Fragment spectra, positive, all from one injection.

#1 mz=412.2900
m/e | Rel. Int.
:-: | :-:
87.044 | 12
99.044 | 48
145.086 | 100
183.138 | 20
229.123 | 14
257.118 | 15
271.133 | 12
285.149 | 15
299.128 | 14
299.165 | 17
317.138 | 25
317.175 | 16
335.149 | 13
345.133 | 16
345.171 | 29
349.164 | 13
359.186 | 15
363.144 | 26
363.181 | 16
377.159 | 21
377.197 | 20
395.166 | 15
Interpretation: Ion formula C19H42NO8+; adduct and structure open. This scan alone may not settle the call. Much of the strong signal is not assigned to this ion. Observed at 476 s.

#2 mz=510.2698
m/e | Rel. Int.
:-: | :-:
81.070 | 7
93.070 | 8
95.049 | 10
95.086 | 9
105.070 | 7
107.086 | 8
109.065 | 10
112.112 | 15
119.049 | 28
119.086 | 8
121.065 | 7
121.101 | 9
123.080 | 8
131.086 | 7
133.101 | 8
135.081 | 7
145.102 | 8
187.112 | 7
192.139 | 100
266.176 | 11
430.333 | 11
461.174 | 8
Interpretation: Tentative composition C26H40NO9+. Estimated probability 0.56. Observed at 476 s.

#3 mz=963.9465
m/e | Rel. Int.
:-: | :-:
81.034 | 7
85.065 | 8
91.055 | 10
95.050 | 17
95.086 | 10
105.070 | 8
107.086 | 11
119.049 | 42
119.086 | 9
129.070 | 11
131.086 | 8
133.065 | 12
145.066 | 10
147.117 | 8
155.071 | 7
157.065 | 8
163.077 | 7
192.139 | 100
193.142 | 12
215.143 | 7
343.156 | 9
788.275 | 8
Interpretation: Fragments with one fitting formula: 129.070 C10H9+, 107.086 C8H11+, 91.055 C7H7+. No formula scored well. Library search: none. Observed at 477 s.

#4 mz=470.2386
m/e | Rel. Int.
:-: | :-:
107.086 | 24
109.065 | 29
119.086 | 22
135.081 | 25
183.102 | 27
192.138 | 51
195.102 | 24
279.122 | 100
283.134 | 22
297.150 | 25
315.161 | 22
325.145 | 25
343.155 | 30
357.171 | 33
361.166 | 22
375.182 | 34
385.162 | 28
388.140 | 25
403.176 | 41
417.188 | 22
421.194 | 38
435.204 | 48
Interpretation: Ion formula C23H36NO9+; adduct and structure open. Estimated probability 0.99. Observed at 479 s.

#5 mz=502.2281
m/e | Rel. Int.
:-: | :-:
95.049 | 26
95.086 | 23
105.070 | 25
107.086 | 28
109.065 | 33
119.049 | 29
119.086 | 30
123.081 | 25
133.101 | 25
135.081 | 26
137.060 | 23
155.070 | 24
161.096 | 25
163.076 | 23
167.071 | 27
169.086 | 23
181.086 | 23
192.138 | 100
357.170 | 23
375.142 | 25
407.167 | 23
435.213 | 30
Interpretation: Tentative composition C23H36NO11+. This scan alone may not settle the call. Estimated probability 0.78. Observed at 479 s.

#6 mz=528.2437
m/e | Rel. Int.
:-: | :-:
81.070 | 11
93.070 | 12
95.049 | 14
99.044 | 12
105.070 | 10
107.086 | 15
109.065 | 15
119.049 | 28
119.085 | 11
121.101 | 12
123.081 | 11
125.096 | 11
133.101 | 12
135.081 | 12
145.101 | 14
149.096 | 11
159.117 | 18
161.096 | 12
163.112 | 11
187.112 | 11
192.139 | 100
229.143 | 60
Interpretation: Fragment formulas: 229.143 C12H21O4+, 192.139 C12H18NO+, 159.117 C12H15+, 119.049 C8H7O+, 109.065 C7H9O+, 107.086 C8H11+. Tentative composition C25H38NO11+. Estimated probability 0.71. Observed at 479 s.

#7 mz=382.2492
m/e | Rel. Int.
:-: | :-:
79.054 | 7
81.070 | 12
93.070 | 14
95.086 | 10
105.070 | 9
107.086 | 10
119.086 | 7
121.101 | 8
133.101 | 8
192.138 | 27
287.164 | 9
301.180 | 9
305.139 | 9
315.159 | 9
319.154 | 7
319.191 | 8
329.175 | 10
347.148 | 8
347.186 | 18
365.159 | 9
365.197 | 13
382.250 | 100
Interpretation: Fragments with one fitting formula: 95.086 C7H11+, 93.070 C7H9+, 81.070 C6H9+. No formula scored well. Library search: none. Observed at 481 s.

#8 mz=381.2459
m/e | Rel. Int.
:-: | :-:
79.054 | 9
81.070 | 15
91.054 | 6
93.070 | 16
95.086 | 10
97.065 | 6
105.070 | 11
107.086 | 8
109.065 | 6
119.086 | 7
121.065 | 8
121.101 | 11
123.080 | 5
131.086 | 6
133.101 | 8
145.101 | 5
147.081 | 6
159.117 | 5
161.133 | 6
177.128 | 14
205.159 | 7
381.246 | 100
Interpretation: Candidate ion formulas, none certain: C22H37O3S+ 0.57. Under C22H37O3S+: peaks explained: 177.128 C12H17O+, 93.070 C7H9+, 81.070 C6H9+. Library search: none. Observed at 481 s.

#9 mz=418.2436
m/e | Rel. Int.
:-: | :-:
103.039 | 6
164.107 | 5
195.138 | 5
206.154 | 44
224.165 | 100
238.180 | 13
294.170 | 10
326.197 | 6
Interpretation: Losses from the precursor: C6H12O6 to 238.180. Fragment formulas: 238.180 C14H24NO2+, 224.165 C13H22NO2+, 206.154 C13H20NO+. Tentative composition C20H36NO8+. Estimated probability 0.74. Observed at 481 s.

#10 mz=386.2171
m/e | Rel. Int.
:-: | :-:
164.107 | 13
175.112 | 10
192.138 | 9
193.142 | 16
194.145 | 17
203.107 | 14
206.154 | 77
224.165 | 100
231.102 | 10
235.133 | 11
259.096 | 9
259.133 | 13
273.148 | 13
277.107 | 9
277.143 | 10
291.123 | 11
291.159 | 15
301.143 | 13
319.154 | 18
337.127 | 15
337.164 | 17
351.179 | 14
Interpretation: Losses from the precursor: H2O + NH3 to 351.179, C6H10O5 to 224.165, C6H12O6 to 206.154. Assigned ions: 224.165 C13H22NO2+, 206.154 C13H20NO+. Ion C19H32NO7+, likely [M+H]+ of C19H31NO7; structure open. Estimated probability 0.88. Observed at 482 s.

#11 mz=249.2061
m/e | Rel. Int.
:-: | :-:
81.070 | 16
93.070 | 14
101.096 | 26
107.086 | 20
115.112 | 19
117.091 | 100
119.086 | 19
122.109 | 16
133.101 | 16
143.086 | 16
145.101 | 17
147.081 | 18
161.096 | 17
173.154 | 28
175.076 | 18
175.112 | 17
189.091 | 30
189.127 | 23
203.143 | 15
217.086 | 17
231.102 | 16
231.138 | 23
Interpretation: Ion C13H29O4+, likely [M+H]+ of C13H28O4; structure open. Estimated probability 0.75. Observed at 485 s.

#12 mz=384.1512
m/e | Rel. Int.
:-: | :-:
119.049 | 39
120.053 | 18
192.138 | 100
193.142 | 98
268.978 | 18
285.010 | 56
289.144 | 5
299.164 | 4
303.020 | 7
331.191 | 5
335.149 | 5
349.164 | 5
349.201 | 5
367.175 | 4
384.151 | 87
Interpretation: Likely siloxane background ion. This scan alone may not settle the call. Estimated probability 0.93. Observed at 485 s.

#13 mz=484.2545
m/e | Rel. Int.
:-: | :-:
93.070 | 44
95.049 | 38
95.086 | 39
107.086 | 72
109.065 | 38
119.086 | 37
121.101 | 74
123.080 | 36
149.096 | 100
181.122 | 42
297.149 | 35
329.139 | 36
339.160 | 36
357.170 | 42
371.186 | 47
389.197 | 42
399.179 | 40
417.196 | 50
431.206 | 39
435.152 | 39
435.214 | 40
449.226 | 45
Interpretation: Assigned ions: 149.096 C10H13O+, 121.101 C9H13+, 107.086 C8H11+. Tentative composition C24H38NO9+. Estimated probability 0.81. Observed at 487 s.

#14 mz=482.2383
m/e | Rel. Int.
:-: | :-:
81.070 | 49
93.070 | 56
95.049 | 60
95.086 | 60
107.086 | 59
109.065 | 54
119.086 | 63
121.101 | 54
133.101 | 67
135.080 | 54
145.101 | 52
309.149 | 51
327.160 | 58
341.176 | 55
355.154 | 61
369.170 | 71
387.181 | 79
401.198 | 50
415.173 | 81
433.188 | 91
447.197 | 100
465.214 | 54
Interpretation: Ion formula C24H36NO9+; adduct and structure open. This scan alone may not settle the call. Estimated probability 0.98. Observed at 488 s.

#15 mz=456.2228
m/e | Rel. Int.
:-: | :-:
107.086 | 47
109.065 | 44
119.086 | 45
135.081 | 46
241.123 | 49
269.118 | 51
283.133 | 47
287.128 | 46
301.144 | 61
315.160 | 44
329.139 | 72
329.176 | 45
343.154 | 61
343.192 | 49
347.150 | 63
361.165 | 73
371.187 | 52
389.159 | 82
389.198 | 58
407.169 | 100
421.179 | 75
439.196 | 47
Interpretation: Losses from the precursor: NH3 to 439.196. Fragments: 389.159 C21H25O7+, 361.165 C20H25O6+. Ion C22H34NO9+, likely [M+NH4]+ of C22H30O9; structure open. Estimated probability 0.95. Observed at 488 s.

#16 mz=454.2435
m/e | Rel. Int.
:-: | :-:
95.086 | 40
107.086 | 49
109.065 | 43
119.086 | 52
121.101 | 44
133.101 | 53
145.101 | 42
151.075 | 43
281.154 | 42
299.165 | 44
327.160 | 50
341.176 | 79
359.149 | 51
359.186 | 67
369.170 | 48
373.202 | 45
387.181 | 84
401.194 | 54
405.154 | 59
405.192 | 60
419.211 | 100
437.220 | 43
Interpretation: Ion formula C23H36NO8+; adduct and structure open. Class: Prenol lipids. Estimated probability 1.00. Observed at 489 s.

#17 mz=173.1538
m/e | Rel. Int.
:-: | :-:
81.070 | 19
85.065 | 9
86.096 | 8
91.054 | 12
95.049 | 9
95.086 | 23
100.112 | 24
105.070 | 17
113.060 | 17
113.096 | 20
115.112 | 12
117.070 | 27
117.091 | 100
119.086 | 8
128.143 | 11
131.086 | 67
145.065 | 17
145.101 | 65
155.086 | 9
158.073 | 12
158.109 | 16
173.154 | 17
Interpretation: Losses from the precursor: C4H8 to 117.091. Ion C10H21O2+, likely [M+H]+ of C10H20O2; structure open. Observed at 493 s.

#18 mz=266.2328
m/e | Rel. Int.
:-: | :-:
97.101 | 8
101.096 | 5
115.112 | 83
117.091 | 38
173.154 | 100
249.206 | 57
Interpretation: Losses from the precursor: NH3 to 249.206. Main product ions: 173.154 C10H21O2+, 115.112 C7H15O+. [M+NH4]+ of C13H28O4, probably Tri(propylene glycol) butyl ether, CCCCOCC(C)OCC(C)OCC(C)O. Estimated probability 0.71. Observed at 494 s.
Chance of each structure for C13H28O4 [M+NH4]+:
- Tri(propylene glycol) butyl ether, CCCCOCC(C)OCC(C)OCC(C)O: 71%
- 3-[3-(3-butoxypropoxy)propoxy]propan-1-ol, CCCCOCCCOCCCOCCCO: 8%
- something else: 21%

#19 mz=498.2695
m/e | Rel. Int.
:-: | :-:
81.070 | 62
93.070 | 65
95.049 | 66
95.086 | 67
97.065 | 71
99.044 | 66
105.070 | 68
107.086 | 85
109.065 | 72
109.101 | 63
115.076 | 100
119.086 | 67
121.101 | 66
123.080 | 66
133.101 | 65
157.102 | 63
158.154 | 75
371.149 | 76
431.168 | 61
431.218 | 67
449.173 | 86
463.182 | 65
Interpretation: Fragments: 158.154 C9H20NO+, 115.076 C6H11O2+, 109.065 C7H9O+, 107.086 C8H11+. Tentative composition C25H40NO9+. Estimated probability 0.90. Observed at 496 s.

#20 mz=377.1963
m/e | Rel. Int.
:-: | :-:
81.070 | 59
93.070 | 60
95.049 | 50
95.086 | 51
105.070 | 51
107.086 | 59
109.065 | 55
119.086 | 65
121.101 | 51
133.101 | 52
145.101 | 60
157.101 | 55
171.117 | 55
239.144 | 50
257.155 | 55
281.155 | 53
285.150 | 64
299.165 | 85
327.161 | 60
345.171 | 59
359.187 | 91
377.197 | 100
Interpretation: Losses from the precursor: CH4O to 345.171. Fragment formulas: 299.165 C19H23O3+, 119.086 C9H11+. Ion C21H29O6+, likely [M+H]+ of C21H28O6; structure open. Estimated probability 0.87. Observed at 499 s.

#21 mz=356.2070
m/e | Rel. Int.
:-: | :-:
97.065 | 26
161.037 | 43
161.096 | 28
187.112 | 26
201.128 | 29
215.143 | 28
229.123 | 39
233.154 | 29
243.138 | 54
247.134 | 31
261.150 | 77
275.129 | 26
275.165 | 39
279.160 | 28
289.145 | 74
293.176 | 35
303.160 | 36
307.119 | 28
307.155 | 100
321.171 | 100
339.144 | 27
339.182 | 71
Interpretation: Losses from the precursor: H2O + NH3 to 321.171. Assigned ions: 289.145 C17H21O4+, 261.150 C16H21O3+, 243.138 C16H19O2+. Ion C18H30NO6+, likely [M+NH4]+ of C18H26O6; structure open. Estimated probability 0.97. Observed at 501 s.

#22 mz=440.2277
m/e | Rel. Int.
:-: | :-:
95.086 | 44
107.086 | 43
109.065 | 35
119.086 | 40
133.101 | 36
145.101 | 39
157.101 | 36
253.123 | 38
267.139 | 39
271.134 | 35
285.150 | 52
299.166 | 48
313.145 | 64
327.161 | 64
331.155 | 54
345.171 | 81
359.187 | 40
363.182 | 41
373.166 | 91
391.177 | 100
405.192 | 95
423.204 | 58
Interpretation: Ion C22H34NO8+, likely [M+NH4]+ of C22H30O8; structure open. Estimated probability 0.96. Observed at 504 s.

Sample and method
Source given for the study: environmental samples
MS platform: Q Exactive
Study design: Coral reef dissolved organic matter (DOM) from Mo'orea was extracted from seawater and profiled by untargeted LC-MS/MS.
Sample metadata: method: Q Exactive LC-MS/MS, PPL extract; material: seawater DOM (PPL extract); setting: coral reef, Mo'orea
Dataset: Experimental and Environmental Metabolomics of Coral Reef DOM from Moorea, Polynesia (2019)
